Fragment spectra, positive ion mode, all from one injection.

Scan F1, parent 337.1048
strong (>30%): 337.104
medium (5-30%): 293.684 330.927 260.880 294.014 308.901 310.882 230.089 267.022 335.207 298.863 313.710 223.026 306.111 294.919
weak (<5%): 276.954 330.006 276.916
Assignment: Tentative composition C18H18NaO5+. This ion alone may not settle the call. Elutes at 429 s.

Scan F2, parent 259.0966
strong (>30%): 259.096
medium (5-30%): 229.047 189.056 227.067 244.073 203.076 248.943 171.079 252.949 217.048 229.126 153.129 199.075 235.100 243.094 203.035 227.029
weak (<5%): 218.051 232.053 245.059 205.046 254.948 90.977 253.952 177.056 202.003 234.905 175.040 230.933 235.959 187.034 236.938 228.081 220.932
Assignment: Ion formula C15H15O4+; adduct and structure open. Elutes at 437 s.

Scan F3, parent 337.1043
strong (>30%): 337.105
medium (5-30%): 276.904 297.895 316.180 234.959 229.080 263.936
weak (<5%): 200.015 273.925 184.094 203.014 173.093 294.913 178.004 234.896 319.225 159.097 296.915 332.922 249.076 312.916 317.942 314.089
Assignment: Tentative composition C18H18NaO5+. This ion alone may not settle the call. Elutes at 426 s.

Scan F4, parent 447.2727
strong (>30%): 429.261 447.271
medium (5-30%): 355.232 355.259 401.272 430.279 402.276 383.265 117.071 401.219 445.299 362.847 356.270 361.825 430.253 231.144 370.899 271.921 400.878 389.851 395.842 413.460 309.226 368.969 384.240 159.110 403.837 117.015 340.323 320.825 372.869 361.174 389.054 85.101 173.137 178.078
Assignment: Tentative composition C26H39O6+. Elutes at 442 s.

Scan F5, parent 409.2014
strong (>30%): 409.205 165.018 353.140
medium (5-30%): 183.028 388.890 370.878 347.915 190.133 371.878 189.128 166.819 299.061 313.375 355.163 219.070 357.235 406.771 354.124 374.347 388.108 157.103 199.034 375.822 256.080 338.095 351.043 147.111 167.021 241.955 307.896 133.064 301.161 352.872 249.013 270.811 337.173
Assignment: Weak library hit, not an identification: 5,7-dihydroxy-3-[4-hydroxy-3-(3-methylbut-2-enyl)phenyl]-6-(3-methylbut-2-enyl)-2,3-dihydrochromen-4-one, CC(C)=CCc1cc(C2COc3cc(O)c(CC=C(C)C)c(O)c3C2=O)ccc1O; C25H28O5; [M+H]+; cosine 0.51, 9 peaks. Neutral losses: C4H8 to 353.140. Elutes at 447 s.

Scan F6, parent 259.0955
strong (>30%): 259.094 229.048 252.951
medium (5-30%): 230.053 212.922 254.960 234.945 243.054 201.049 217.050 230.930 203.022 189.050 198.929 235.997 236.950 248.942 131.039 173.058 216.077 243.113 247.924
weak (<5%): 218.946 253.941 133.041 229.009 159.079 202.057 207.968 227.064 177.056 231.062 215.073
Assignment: Tentative composition C15H15O4+. Elutes at 436 s.

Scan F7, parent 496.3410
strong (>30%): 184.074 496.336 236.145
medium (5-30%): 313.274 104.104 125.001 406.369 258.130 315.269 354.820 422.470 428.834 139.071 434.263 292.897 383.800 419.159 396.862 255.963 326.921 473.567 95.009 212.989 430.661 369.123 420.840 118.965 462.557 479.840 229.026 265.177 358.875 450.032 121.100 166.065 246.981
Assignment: Tentative composition C24H51NO7P+. Elutes at 441 s.

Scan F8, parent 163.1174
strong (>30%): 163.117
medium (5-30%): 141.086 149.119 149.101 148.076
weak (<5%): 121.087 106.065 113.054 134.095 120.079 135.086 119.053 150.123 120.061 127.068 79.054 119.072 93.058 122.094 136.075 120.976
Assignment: Neutral losses: C2H4 to 135.086. Elutes at 436 s.

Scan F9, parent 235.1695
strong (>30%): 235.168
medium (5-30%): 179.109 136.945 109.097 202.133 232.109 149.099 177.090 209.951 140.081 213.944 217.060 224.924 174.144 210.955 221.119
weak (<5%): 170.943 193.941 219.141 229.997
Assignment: Ion formula C15H23O2+; adduct and structure open. This scan alone may not settle the call. Elutes at 432 s.

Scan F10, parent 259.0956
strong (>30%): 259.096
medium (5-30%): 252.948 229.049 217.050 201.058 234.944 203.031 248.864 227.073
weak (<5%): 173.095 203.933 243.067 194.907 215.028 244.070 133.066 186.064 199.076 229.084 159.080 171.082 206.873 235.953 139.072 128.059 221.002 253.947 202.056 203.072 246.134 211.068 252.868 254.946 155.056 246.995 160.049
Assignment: Ion formula C15H15O4+; adduct and structure open. Elutes at 438 s.

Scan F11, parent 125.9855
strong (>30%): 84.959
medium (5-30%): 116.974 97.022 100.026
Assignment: Likely calcium adduct ion: CaC3H4NO2+. This scan alone may not settle the call. Confidence 0.88. Elutes at 441 s.

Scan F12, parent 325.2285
strong (>30%): 325.228 [C21H29N2O+ (precursor)] 281.165 [C18H21N2O+]
medium (5-30%): 176.105 [C11H14NO+] 296.187 282.166
weak (<5%): 297.191 253.130 283.168 148.070 298.928 177.112 237.111 272.092 295.690 119.081 295.184 290.902 253.826 280.921 298.200 254.138 132.042 197.084 281.080 127.109 232.936 240.131 270.019 296.133 149.059 165.069 281.916 85.099 151.073 159.066 194.093
Assignment: Tentative composition C21H29N2O+. This scan alone may not settle the call. Confidence 0.84. Elutes at 435 s.

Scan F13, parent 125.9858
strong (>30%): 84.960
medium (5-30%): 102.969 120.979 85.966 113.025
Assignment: Likely calcium adduct ion: CaC3H4NO2+. Confidence 0.89. Elutes at 419 s.

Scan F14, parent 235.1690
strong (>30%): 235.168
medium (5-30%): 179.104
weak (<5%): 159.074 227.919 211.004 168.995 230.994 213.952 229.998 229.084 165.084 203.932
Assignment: Ion formula C15H23O2+; adduct and structure open. This scan alone may not settle the call. Elutes at 429 s.

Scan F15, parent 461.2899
strong (>30%): 401.232 [C24H33O5+] 373.241 281.224 [C21H29+] 327.229 [C22H31O2+]
medium (5-30%): 355.224 [C23H31O3+] 402.228 219.137 [C14H19O2+] 147.109 431.721 443.286 458.004 119.084 [C9H11+] 355.189 313.182 [C20H25O3+] 137.067 362.871 380.862 452.537 215.103 199.151 206.971 396.853 348.891 356.223 383.251 181.101 [C14H13+] 300.862 310.240 365.898 385.182 390.183 207.138 [C13H19O2+] 335.969 402.260 411.370 164.985
Assignment: Tentative composition C27H41O6+. Confidence 0.59. Elutes at 436 s.

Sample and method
Organism or sample type: Citrus sinensis
Mass spectrometer: maXis 4G
Preparation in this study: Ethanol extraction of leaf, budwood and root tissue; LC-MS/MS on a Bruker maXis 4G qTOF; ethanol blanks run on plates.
Extract: ethanol
Data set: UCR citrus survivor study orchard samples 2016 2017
